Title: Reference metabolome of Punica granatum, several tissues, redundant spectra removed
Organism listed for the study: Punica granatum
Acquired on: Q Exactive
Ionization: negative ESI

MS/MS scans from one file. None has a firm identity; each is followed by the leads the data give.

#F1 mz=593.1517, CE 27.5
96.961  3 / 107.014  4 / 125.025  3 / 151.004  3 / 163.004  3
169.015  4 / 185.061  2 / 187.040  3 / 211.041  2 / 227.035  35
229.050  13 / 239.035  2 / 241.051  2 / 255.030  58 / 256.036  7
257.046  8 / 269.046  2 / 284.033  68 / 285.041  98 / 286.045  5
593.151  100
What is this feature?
Tentatively kaempferol-3-O-rutinoside, CC1OC(OCC2OC(Oc3c(-c4ccc(O)cc4)oc4cc(O)cc(O)c4c3=O)C(O)C(O)C2O)C(O)C(O)C1O or a related isomer (C27H30O15, [M-H]-). Class: Flavonoids. Estimated probability 0.67.
Ranked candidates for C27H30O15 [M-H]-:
- kaempferol-3-O-rutinoside, CC1OC(OCC2OC(Oc3c(-c4ccc(O)cc4)oc4cc(O)cc(O)c4c3=O)C(O)C(O)C2O)C(O)C(O)C1O 67%
- Kaempferol-3-O-glucoside-3''-rhamnoside, CC1OC(OC2C(O)C(CO)OC(Oc3c(-c4ccc(O)cc4)oc4cc(O)cc(O)c4c3=O)C2O)C(O)C(O)C1O 3%
- Kaempferol-7-O-neohesperidoside, CC1OC(OC2C(Oc3c(-c4ccc(O)cc4)oc4cc(O)cc(O)c4c3=O)OC(CO)C(O)C2O)C(O)C(O)C1O 3%
- something else 27%
Assigned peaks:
- m/z 593.151 C27H29O15- precursor
- m/z 285.041 C15H9O6-
- m/z 284.033 C15H8O6-•
- m/z 257.046 C14H9O5-
- m/z 229.050 C13H9O4-
- m/z 227.035 C13H7O4-
- m/z 169.015 C7H5O5-

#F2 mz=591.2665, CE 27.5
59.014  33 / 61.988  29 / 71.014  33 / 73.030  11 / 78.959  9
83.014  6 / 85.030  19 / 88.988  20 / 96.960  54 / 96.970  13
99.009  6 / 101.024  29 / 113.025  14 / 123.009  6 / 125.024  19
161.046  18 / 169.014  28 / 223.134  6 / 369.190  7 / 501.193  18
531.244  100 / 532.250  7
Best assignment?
Best ion formula, uncertain: C27H43O14-. The call may need more than this one scan. Estimated probability 0.64.
Assigned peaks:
- m/z 223.134 C13H19O3-
- m/z 169.014 C7H5O5-
- m/z 161.046 C6H9O5-
- m/z 125.024 C6H5O3-
- m/z 113.025 C5H5O3-
- m/z 101.024 C4H5O3-
- m/z 99.009 C4H3O3-
- m/z 88.988 C2HO4-
- m/z 85.030 C4H5O2-
- m/z 83.014 C4H3O2-
- m/z 73.030 C3H5O2-
- m/z 71.014 C3H3O2-
- m/z 59.014 C2H3O2-

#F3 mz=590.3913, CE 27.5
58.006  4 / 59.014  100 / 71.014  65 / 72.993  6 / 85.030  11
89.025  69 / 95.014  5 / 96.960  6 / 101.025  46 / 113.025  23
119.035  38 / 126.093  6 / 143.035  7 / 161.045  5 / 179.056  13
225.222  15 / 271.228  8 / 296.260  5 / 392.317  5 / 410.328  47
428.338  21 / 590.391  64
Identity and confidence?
Probably HexCer 24:1;O4, C30H57NO10, as [M-H]-. Estimated probability 0.81.
Assigned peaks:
- m/z 590.391 C30H56NO10- precursor
- m/z 428.338 C24H46NO5-
- m/z 410.328 C24H44NO4-
- m/z 392.317 C24H42NO3-
- m/z 296.260 C18H34NO2-
- m/z 271.228 C16H31O3-
- m/z 225.222 C15H29O-
- m/z 179.056 C6H11O6-
- m/z 161.045 C6H9O5-
- m/z 143.035 C6H7O4-
- m/z 126.093 C7H12NO-
- m/z 119.035 C4H7O4-
- m/z 113.025 C5H5O3-
- m/z 101.025 C4H5O3-
- m/z 95.014 C5H3O2-
- m/z 89.025 C3H5O3-
- m/z 85.030 C4H5O2-
- m/z 72.993 C2HO3-
- m/z 71.014 C3H3O2-
- m/z 59.014 C2H3O2-

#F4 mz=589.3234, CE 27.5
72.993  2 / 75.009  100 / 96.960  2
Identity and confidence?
Best ion formula, uncertain: C29H49O12-. Estimated probability 0.57.
Assigned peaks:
- m/z 75.009 C2H3O3-

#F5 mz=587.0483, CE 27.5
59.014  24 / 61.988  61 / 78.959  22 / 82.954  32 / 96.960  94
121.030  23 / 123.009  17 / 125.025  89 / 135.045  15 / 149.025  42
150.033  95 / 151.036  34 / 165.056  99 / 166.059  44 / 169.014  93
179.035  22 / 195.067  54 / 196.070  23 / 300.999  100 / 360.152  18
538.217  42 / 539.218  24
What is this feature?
Small ions: 125.025 C6H5O3-, 59.014 C2H3O2-.

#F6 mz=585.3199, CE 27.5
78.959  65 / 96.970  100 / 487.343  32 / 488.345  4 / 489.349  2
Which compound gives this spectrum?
Best ion formula, uncertain: C30H50O9P-. Estimated probability 0.78.
Assigned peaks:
- m/z 487.343 C30H47O5- (loss of H3PO4)
- m/z 96.970 H2O4P-
- m/z 78.959 O3P-

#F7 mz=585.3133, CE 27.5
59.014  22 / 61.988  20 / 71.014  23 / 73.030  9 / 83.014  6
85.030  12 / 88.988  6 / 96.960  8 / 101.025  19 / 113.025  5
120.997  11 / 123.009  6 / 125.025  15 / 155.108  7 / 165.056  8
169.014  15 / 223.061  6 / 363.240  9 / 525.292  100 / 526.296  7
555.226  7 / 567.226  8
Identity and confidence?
Best ion formula, uncertain: C26H49O14-. Estimated probability 0.58.
Assigned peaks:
- m/z 525.292 C24H45O12- (loss of C2H4O2)
- m/z 363.240 C18H35O7-
- m/z 223.061 C11H11O5-
- m/z 169.014 C7H5O5-
- m/z 165.056 C9H9O3-
- m/z 155.108 C9H15O2-
- m/z 125.025 C6H5O3-
- m/z 113.025 C5H5O3-
- m/z 101.025 C4H5O3-
- m/z 88.988 C2HO4-
- m/z 85.030 C4H5O2-
- m/z 83.014 C4H3O2-
- m/z 73.030 C3H5O2-
- m/z 71.014 C3H3O2-
- m/z 59.014 C2H3O2-

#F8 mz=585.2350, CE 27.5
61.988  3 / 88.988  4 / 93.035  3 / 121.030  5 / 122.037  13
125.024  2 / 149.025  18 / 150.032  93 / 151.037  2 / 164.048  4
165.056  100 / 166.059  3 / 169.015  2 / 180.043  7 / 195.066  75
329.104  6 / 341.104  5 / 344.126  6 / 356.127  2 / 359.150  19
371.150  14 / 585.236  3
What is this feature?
Tentatively COc1cc(C(O)C(CO)Oc2c(OC)cc(C3Oc4c(OC)cc(CCCO)cc4C3CO)cc2OC)ccc1O or a related isomer (C31H38O11, [M-H]-). Estimated probability 0.51.
Ranked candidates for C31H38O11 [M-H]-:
- COc1cc(C(O)C(CO)Oc2c(OC)cc(C3Oc4c(OC)cc(CCCO)cc4C3CO)cc2OC)ccc1O 28%
- something else 72%
Assigned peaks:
- m/z 585.236 C31H37O11- precursor
- m/z 371.150 C21H23O6-
- m/z 359.150 C20H23O6-
- m/z 341.104 C19H17O6-
- m/z 329.104 C18H17O6-
- m/z 195.066 C10H11O4-
- m/z 165.056 C9H9O3-
- m/z 150.032 C8H6O3-•
- m/z 149.025 C8H5O3-
- m/z 122.037 C7H6O2-•
- m/z 121.030 C7H5O2-

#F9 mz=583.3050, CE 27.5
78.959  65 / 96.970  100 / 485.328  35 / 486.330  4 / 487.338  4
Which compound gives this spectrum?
Best ion formula, uncertain: C30H48O9P-. Estimated probability 0.68.
Assigned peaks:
- m/z 485.328 C30H45O5- (loss of H3PO4)
- m/z 96.970 H2O4P-
- m/z 78.959 O3P-

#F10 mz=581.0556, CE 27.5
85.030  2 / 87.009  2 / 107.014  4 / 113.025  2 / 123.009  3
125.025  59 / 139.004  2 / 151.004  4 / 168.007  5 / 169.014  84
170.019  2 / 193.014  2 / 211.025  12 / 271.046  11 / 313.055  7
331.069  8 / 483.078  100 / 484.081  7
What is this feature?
Neutral losses: H3PO4 to 483.078. Small ions: 125.025 C6H5O3-.

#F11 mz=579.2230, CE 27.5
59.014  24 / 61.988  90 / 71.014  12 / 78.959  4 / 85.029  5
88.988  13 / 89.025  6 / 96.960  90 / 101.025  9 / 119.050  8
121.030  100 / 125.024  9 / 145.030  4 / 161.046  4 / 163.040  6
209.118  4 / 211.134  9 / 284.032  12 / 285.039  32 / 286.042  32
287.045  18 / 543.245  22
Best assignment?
Small ions: 101.025 C4H5O3-, 89.025 C3H5O3-, 71.014 C3H3O2-, 59.014 C2H3O2-.

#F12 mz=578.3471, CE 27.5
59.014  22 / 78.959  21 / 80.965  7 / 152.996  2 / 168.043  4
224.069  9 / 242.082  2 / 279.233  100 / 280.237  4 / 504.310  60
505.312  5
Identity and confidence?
Tentatively the lipid LPC 18:2 (C26H50NO7P, [M+CH3COO]-). Estimated probability 0.50.
Assigned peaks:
- m/z 504.310 C25H47NO7P- (loss of C3H6O2)
- m/z 279.233 C18H31O2-
- m/z 224.069 C7H15NO5P-
- m/z 78.959 O3P-
- m/z 59.014 C2H3O2-

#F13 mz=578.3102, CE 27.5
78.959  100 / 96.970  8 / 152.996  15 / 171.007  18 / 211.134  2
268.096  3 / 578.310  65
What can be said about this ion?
C27H49NO10P-; most likely C27H50NO10P as [M-H]-. No structure assigned. Estimated probability 0.89.
Assigned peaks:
- m/z 578.310 C27H49NO10P- precursor
- m/z 171.007 C3H8O6P-
- m/z 152.996 C3H6O5P-
- m/z 96.970 H2O4P-
- m/z 78.959 O3P-

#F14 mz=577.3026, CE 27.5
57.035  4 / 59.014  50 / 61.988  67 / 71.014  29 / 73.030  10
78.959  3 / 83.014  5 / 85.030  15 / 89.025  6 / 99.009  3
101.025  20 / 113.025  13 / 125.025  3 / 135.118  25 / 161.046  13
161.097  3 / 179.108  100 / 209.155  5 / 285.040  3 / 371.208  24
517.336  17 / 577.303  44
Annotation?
Small ions: 161.046 C6H9O5-, 135.118 C10H15-, 113.025 C5H5O3-, 101.025 C4H5O3-, 89.025 C3H5O3-, 85.030 C4H5O2-, 83.014 C4H3O2-, 73.030 C3H5O2-, 71.014 C3H3O2-, 59.014 C2H3O2-.

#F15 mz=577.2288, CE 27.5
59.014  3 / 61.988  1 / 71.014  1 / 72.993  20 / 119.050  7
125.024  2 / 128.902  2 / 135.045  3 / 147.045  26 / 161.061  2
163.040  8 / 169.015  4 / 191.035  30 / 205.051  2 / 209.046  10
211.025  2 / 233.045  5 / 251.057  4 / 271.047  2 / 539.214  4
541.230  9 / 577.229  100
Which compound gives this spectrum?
Best ion formula, uncertain: C29H37O12-. Estimated probability 0.59.
Assigned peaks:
- m/z 577.229 C29H37O12- precursor
- m/z 539.214 C26H35O12- (loss of C3H2)
- m/z 271.047 C11H11O8-
- m/z 251.057 C12H11O6-
- m/z 233.045 C12H9O5-
- m/z 211.025 C9H7O6-
- m/z 209.046 C10H9O5-
- m/z 205.051 C11H9O4-
- m/z 191.035 C10H7O4-
- m/z 169.015 C7H5O5-
- m/z 163.040 C9H7O3-
- m/z 161.061 C10H9O2-
- m/z 147.045 C9H7O2-
- m/z 135.045 C8H7O2-
- m/z 125.024 C6H5O3-
- m/z 119.050 C8H7O-
- m/z 72.993 C2HO3-
- m/z 71.014 C3H3O2-
- m/z 59.014 C2H3O2-
